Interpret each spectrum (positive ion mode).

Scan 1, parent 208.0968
55.060 5
56.052 14
56.965 9
67.060 6
68.049 3
77.041 6
79.051 4
80.051 4
81.031 4
84.047 6
84.081 100 C5H10N+
106.062 8
107.048 7
112.076 60 C6H10NO+
134.094 10
138.957 5
140.070 14 C7H10NO2+
162.092 13 C10H12NO+
204.037 4
Assignment: Tentatively 1-[2-(furan-2-yl)-2-oxoethyl]piperidin-2-one, O=C(CN1CCCCC1=O)c1ccco1 (C11H13NO3, [M+H]+). The call may need more than this one scan. Confidence 0.52. Elutes at 8.7 min.
Candidates for C11H13NO3 [M+H]+, with the chance of each: 1-[2-(furan-2-yl)-2-oxoethyl]piperidin-2-one, O=C(CN1CCCCC1=O)c1ccco1, p=0.52 | not listed, p=0.48

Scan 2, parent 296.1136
56.052 13
77.039 24 C6H5+
81.033 3
81.073 10
84.045 82 C4H6NO+
92.052 4
102.055 24 C4H8NO2+
103.053 12 C8H7+
105.063 8
117.060 20
120.085 12
121.067 17
130.051 100 C5H8NO3+
131.045 11
132.078 39
133.093 7
135.035 4
148.061 58 C5H10NO4+
149.024 18 C8H5O3+
176.112 10
178.084 40
204.095 11
205.078 5
208.104 8
260.090 5
278.186 9
Assignment: C14H18NO6+; most likely C14H17NO6 as [M+H]+. No structure assigned. Likely class: Carboxylic acids and derivatives. Confidence 0.89. Elutes at 8.7 min.
Candidates for C14H17NO6 [M+H]+, with the chance of each: CC(O)(C(=O)NC(CCC(=O)O)C(=O)O)c1ccccc1 (in silico), p=0.05 | 2-[3-(3-hydroxyphenyl)propanoylamino]pentanedioic acid, O=C(O)CCC(NC(=O)CCc1cccc(O)c1)C(=O)O, p=0.04 | 2-[[2-(4-methoxyphenyl)acetyl]amino]pentanedioic acid, COc1ccc(CC(=O)NC(CCC(=O)O)C(=O)O)cc1 (in silico), p=0.04 | not listed, p=0.87

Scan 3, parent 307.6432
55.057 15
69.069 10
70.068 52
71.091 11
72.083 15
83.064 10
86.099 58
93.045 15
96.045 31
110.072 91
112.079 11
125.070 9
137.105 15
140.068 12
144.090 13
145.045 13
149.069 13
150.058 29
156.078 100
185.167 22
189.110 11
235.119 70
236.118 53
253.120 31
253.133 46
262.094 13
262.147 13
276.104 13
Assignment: Fragments with one fitting formula: 96.045 C5H6NO+, 69.069 C5H9+. No confident formula. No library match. Elutes at 8.7 min.

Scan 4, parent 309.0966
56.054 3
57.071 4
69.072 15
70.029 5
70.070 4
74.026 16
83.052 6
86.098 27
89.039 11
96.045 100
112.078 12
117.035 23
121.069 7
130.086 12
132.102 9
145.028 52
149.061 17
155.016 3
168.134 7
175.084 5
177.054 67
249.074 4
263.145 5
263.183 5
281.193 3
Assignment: Mass differences fit C5H8O4 to 177.054. Fragments with one fitting formula: 96.045 C5H6NO+, 89.039 C7H5+, 86.098 C5H12N+, 70.029 C3H4NO+. Possible markers: 86.098 (leucine or isoleucine immonium). No confident formula. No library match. Elutes at 8.7 min.

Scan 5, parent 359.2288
69.073 8
70.068 8
86.097 100 C5H12N+
115.051 14 C4H7N2O2+
123.046 13
132.101 52 C6H14NO2+
143.113 20
143.122 26
157.062 36
158.099 26
162.101 10
170.104 9
171.114 40 C8H15N2O2+
182.077 9 C4H12N3O5+
184.075 9 C12H10NO+
189.123 51 C8H17N2O3+
237.127 13
253.113 20
264.080 11
267.014 8
274.116 14
313.161 9
313.227 15
323.087 30
328.112 12
341.140 9
348.179 9
359.232 31 C16H31N4O5+ precursor
Assignment: Ion formula probably C16H31N4O5+. Confidence 0.59. Elutes at 8.7 min.
Candidates for C16H30N4O5 [M+H]+, with the chance of each: CC(C)CC(NC(=O)CNC(=O)C(CC(C)C)NC(=O)CN)C(=O)O, p=0.11 | not listed, p=0.89

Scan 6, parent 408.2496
69.071 8 C5H9+
86.097 100 C5H12N+
136.074 8
165.054 5 C9H9O3+
182.082 7 C9H12NO3+
199.180 92 C11H23N2O+
227.175 32 C12H23N2O2+
295.166 18 C15H23N2O4+
Assignment: Tentatively Ile-Ile-Tyr, CCC(C)C(N)C(=O)NC(C(=O)NC(Cc1ccc(O)cc1)C(=O)O)C(C)CC or a related isomer (C21H33N3O5, [M+H]+). Confidence 0.53. Elutes at 8.7 min.
Candidates for C21H33N3O5 [M+H]+, with the chance of each: Ile-Ile-Tyr, CCC(C)C(N)C(=O)NC(C(=O)NC(Cc1ccc(O)cc1)C(=O)O)C(C)CC, p=0.07 | Ile-Leu-Tyr, CCC(C)C(N)C(=O)NC(CC(C)C)C(=O)NC(Cc1ccc(O)cc1)C(=O)O, p=0.07 | Leu-Leu-Tyr, CC(C)CC(N)C(=O)NC(CC(C)C)C(=O)NC(Cc1ccc(O)cc1)C(=O)O, p=0.06 | Leu-Ile-Tyr, CCC(C)C(NC(=O)C(N)CC(C)C)C(=O)NC(Cc1ccc(O)cc1)C(=O)O, p=0.06 | not listed, p=0.74

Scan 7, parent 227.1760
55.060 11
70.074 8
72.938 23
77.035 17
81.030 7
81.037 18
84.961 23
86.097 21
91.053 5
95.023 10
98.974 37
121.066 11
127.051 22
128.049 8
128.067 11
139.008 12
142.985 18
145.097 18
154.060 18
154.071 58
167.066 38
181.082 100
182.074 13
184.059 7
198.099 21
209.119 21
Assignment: Fragments with one fitting formula: 145.097 C6H13N2O2+, 86.097 C5H12N+. Possible markers: 86.097 (leucine or isoleucine immonium). No confident formula. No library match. Elutes at 8.8 min.

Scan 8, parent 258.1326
68.052 11
73.067 21
77.040 39
79.054 52 C6H7+
82.065 9 C5H8N+
84.046 31
91.053 12 C7H7+
103.054 100 C8H7+
107.051 28
110.061 78 C6H8NO+
114.058 15
130.049 44
131.046 53
135.042 10
142.051 37 C6H8NO3+
154.067 8
154.081 15
159.074 15
160.063 8
163.080 9
168.079 9
172.099 26
186.075 61 C8H12NO4+
212.105 43 C11H16O4+•
222.090 11 C12H14O4+•
240.098 31 C12H16O5+•
240.116 21
243.099 10
Assignment: Ion formula probably C12H20NO5+. Confidence 0.54. Elutes at 8.8 min.

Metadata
Source given for the study: vinegar
Instrument: Agilent 5977B,  TripleTOF5600
Sample metadata: material: commercial vinegar
Dataset: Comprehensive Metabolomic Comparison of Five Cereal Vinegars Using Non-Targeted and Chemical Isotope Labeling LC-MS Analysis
